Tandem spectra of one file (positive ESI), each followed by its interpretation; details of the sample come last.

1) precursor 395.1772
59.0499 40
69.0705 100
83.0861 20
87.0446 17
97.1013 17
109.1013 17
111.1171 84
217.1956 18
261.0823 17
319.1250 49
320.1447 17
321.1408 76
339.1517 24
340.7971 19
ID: Fragments with one fitting formula: 111.1171 C8H15+, 109.1013 C8H13+, 97.1013 C7H13+, 87.0446 C4H7O2+, 83.0861 C6H11+, 69.0705 C5H9+. Tentative formulas, best first: C25H28ClO2+ 0.22. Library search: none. Elutes at 22.9 min.

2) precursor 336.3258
56.0502 7 C3H6N+
67.0549 4 C5H7+
69.0705 5 C5H9+
81.0704 6 C6H9+
83.0861 5 C6H11+
93.0703 3 C7H9+
95.0859 7 C7H11+
97.1015 3 C7H13+
109.1014 4 C8H13+
121.1015 3 C9H13+
306.3151 13
309.1736 4
318.3151 14
336.3257 100 C22H42NO+ (precursor)
ID: Ion formula C22H42NO+; adduct and structure open. (p = 0.99). Elutes at 22.9 min.

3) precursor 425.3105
57.0343 7 C3H5O+
57.0707 4
59.0499 100 C3H7O+
85.0289 10 C4H5O2+
89.0602 10 C4H9O2+ (*COC(C)CO)
101.0600 14 C5H9O2+
115.0758 3
117.0912 21 C6H13O2+
133.0860 5 C6H13O3+
266.2488 4
365.1927 8
ID: Likely PPG (7), CC(O)COC(C)COC(C)COC(C)COC(C)COC(C)COC(C)CO (C21H44O8, [M+H]+). Class: Organooxygen compounds. (p = 0.71). Elutes at 22.9 min.
Ranked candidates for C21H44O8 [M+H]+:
PPG (7), CC(O)COC(C)COC(C)COC(C)COC(C)COC(C)COC(C)CO (71%)
none of these (29%)

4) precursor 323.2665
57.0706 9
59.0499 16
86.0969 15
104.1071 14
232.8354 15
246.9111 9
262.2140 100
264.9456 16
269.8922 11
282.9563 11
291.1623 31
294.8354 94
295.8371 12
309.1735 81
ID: Fragments with one fitting formula: 104.1071 C5H14NO+, 86.0969 C5H12N+, 57.0706 C4H9+. No confident formula. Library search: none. Elutes at 22.9 min.

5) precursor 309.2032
57.0343 5 C3H5O+
59.0499 77 C3H7O+
111.0416 3 C4H8NaO2+ (C12H22O2 lost)
111.1170 3
117.0913 11 C6H13O2+ (C10H17NaO2 lost)
149.0597 3
181.0860 7
221.1509 8 C12H22NaO2+ (C4H8O2 lost)
291.1615 3
294.8353 3
309.2034 100 C16H30NaO4+ (precursor)
ID: [M+Na]+ of C16H30O4; best candidate, uncertain: 2,2,4-Trimethyl-1,3-pentadienol diisobutyrate, CC(C)C(=O)OCC(C)(C)C(OC(=O)C(C)C)C(C)C. (p = 0.52). Elutes at 22.9 min.
Ranked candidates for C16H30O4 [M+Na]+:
2,2,4-Trimethyl-1,3-pentadienol diisobutyrate, CC(C)C(=O)OCC(C)(C)C(OC(=O)C(C)C)C(C)C (52%)
none of these (48%)

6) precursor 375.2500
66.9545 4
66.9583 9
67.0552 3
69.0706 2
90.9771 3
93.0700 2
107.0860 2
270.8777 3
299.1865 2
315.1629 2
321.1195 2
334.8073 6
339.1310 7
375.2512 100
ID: Ion formula probably C21H36NaO4+. This ion alone may not settle the call. Elutes at 22.9 min.

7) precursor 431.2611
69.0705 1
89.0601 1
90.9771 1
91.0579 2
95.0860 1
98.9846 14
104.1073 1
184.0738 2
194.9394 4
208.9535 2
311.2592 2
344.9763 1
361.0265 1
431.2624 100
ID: Fragments with one fitting formula: 104.1073 C5H14NO+, 89.0601 C4H9O2+, 69.0705 C5H9+. Tentative formulas, best first: C20H40NaO8+ 0.09. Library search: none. Elutes at 22.9 min.

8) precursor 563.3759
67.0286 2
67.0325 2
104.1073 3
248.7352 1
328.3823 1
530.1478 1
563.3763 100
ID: Ion formula C27H56NaO10+; adduct and structure open. This ion alone may not settle the call. Elutes at 22.9 min.

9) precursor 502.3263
59.0490 4
86.0958 12 C5H12N+
104.1061 51
146.9818 5 C2H5NaO4P+
315.1279 5
317.1248 5
361.2726 3
403.2292 3
443.2531 100 C21H41NaO6P+ (C3H9N lost)
444.2567 10
ID: Ion C24H50NNaO6P+, likely [M+Na]+ of C24H50NO6P; structure open. Class: Glycerophospholipids. This scan alone may not settle the call. (p = 0.88). Elutes at 22.9 min.

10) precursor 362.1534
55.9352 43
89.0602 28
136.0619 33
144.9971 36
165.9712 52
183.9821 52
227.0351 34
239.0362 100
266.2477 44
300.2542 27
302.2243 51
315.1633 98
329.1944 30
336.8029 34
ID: Likely iron adduct ion: FeC17H28N3O2+. (p = 0.65). Elutes at 22.9 min.

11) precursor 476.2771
59.0500 38 C3H7O+
62.0607 56 C2H8NO+
81.0704 39 C6H9+
85.0290 21 C4H5O2+
89.0602 61 C4H9O2+
93.0705 45 C7H9+
95.0861 57 C7H11+
107.0860 45 C8H11+
121.1016 39 C9H13+
304.2624 20
315.1291 19
319.1245 24
335.2565 100
432.2222 23
ID: Ion formula C23H43NO7P+; adduct and structure open. Class: Glycerophospholipids. This scan alone may not settle the call. (p = 0.94). Elutes at 22.9 min.

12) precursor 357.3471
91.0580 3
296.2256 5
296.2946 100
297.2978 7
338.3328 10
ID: Ion formula probably C21H45N2O2+. Elutes at 22.9 min.

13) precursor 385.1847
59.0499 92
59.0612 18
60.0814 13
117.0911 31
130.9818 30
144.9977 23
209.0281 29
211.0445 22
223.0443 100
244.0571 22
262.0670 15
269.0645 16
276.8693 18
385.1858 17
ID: Fragments with one fitting formula: 117.0911 C6H13O2+, 60.0814 C3H10N+. No confident formula. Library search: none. Elutes at 23.0 min.

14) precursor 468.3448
86.0969 6 C5H12N+
89.0602 7
101.0601 10 C5H9O2+
104.1073 100 C5H14NO+
133.0858 3
184.0733 13 C5H15NO4P+
315.1293 4
315.1623 18
468.3482 8 C23H51NO6P+ (precursor)
ID: Probably LPC O-15:0, C23H50NO6P, as [M+H]+. (p = 0.85). Elutes at 23.0 min.

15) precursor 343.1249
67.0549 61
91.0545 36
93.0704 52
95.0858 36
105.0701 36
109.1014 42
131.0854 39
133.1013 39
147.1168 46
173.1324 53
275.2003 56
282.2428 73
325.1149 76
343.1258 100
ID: Losses from the precursor: H2O to 325.1149. Fragments with one fitting formula: 147.1168 C11H15+, 133.1013 C10H13+, 131.0854 C10H11+, 109.1014 C8H13+, 105.0701 C8H9+, 95.0858 C7H11+, 93.0704 C7H9+, 91.0545 C7H7+, 67.0549 C5H7+. No confident formula. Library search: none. Elutes at 23.0 min.

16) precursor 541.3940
57.0342 8 C3H5O+
57.0706 6 C4H9+
59.0499 100 C3H7O+
71.0861 3
85.1018 4
89.0602 20 C4H9O2+
101.0599 18 C5H9O2+
104.1073 30
117.0912 22 C6H13O2+
133.0860 7 C6H13O3+
340.3209 11
483.2485 18
ID: Likely PPG (9), CC(O)COC(C)COC(C)COC(C)COC(C)COC(C)COC(C)COC(C)COC(C)CO or a close isomer (C27H56O10, [M+H]+). Class: Organooxygen compounds. (p = 0.77). Elutes at 23.0 min.
Ranked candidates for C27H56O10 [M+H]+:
PPG (9), CC(O)COC(C)COC(C)COC(C)COC(C)COC(C)COC(C)COC(C)COC(C)CO (38%)
none of these (62%)

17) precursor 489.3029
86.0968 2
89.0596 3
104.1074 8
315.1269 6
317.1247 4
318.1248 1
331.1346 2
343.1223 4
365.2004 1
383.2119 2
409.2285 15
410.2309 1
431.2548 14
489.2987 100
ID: Fragments with one fitting formula: 104.1074 C5H14NO+, 89.0596 C4H9O2+, 86.0968 C5H12N+. No confident formula. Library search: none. Elutes at 23.0 min.

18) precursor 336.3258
56.0503 6 C3H6N+
57.0707 4 C4H9+
69.0706 5 C5H9+
81.0705 6 C6H9+
83.0860 5 C6H11+
89.0601 4
95.0860 8 C7H11+
97.1017 3 C7H13+
109.1015 5 C8H13+
121.1012 3 C9H13+
306.3156 12 C21H40N+ (CH2O lost)
309.1731 5
318.3153 13
336.3258 100 C22H42NO+ (precursor)
ID: Ion formula C22H42NO+; adduct and structure open. (p = 0.99). Elutes at 23.0 min.

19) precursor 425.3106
57.0343 8 C3H5O+
59.0499 100 C3H7O+
71.0862 3
85.0290 7 C4H5O2+
89.0603 8 C4H9O2+ (*COC(C)CO)
101.0601 12 C5H9O2+
117.0913 20 C6H13O2+
133.0861 4 C6H13O3+
266.2477 3
365.1932 7
ID: Likely PPG (7), CC(O)COC(C)COC(C)COC(C)COC(C)COC(C)COC(C)CO (C21H44O8, [M+H]+). Class: Organooxygen compounds. (p = 0.71). Elutes at 23.0 min.
Ranked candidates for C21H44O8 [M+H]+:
PPG (7), CC(O)COC(C)COC(C)COC(C)COC(C)COC(C)COC(C)CO (71%)
none of these (29%)

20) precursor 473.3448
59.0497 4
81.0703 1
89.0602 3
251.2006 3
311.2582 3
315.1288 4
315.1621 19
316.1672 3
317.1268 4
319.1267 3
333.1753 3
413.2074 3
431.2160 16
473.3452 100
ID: Fragments with one fitting formula: 89.0602 C4H9O2+, 81.0703 C6H9+, 59.0497 C3H7O+. No confident formula. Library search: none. Elutes at 23.0 min.

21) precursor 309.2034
57.0344 7 C3H5O+
59.0499 82 C3H7O+
107.0493 3
111.0418 6 C4H8NaO2+ (C12H22O2 lost)
111.1171 4 C8H15+ (C8H15NaO4 lost)
117.0913 12 C6H13O2+ (C10H17NaO2 lost)
181.0861 7
221.1514 6 C12H22NaO2+ (C4H8O2 lost)
291.1624 3
294.8365 6
309.2035 100 C16H30NaO4+ (precursor)
ID: [M+Na]+ of C16H30O4; best candidate, uncertain: 2,2,4-Trimethyl-1,3-pentadienol diisobutyrate, CC(C)C(=O)OCC(C)(C)C(OC(=O)C(C)C)C(C)C. (p = 0.52). Elutes at 23.0 min.
Ranked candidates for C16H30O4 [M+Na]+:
2,2,4-Trimethyl-1,3-pentadienol diisobutyrate, CC(C)C(=O)OCC(C)(C)C(OC(=O)C(C)C)C(C)C (52%)
none of these (48%)

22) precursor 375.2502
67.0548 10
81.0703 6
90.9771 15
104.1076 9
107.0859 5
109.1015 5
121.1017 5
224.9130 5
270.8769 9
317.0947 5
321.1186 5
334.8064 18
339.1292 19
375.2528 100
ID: Fragments with one fitting formula: 121.1017 C9H13+, 109.1015 C8H13+, 107.0859 C8H11+, 104.1076 C5H14NO+, 81.0703 C6H9+, 67.0548 C5H7+. No confident formula. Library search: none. Elutes at 23.0 min.

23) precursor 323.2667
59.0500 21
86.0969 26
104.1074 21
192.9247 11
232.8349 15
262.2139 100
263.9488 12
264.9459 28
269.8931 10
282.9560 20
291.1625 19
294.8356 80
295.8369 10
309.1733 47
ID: Fragments with one fitting formula: 104.1074 C5H14NO+, 86.0969 C5H12N+. No confident formula. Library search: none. Elutes at 23.0 min.

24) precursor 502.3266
86.0969 15 C5H12N+
104.1073 58 C5H14NO+
146.9819 4 C2H5NaO4P+
443.2533 100 C21H41NaO6P+ (C3H9N lost)
444.2567 12
ID: Ion C24H50NNaO6P+, likely [M+Na]+ of C24H50NO6P; structure open. Class: Glycerophospholipids. (p = 0.99). Elutes at 23.0 min.

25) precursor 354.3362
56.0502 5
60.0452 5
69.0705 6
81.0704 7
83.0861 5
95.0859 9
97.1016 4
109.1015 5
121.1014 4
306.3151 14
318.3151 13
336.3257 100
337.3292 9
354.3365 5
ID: Ion formula C22H44NO2+; adduct and structure open. Elutes at 23.0 min.

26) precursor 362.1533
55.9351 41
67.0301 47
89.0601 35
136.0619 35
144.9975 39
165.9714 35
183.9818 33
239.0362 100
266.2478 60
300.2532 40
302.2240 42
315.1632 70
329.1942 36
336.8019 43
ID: Likely iron adduct ion: FeC17H28N3O2+. (p = 0.65). Elutes at 23.0 min.

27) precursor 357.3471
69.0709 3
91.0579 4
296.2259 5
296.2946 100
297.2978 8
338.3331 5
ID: Ion formula probably C21H45N2O2+. Elutes at 23.0 min.

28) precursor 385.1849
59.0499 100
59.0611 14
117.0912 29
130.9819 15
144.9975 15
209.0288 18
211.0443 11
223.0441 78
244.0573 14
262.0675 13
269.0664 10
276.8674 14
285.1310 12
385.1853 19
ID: Fragments with one fitting formula: 117.0912 C6H13O2+, 59.0611 C2H7N2+. No confident formula. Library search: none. Elutes at 23.1 min.

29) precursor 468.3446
86.0971 6 C5H12N+
89.0602 10
101.0601 13 C5H9O2+
104.1073 100 C5H14NO+
133.0859 4
184.0735 14 C5H15NO4P+
315.1292 5
315.1637 20
333.1732 4
468.3482 9 C23H51NO6P+ (precursor)
ID: Probably LPC O-15:0, C23H50NO6P, as [M+H]+. (p = 0.85). Elutes at 23.1 min.

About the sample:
Sample origin: Bathymodiolus childressi
MS platform: Q Exactive
Preparation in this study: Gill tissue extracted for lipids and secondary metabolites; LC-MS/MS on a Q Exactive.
Material: gill tissue
Study: Bathymodiolus comp
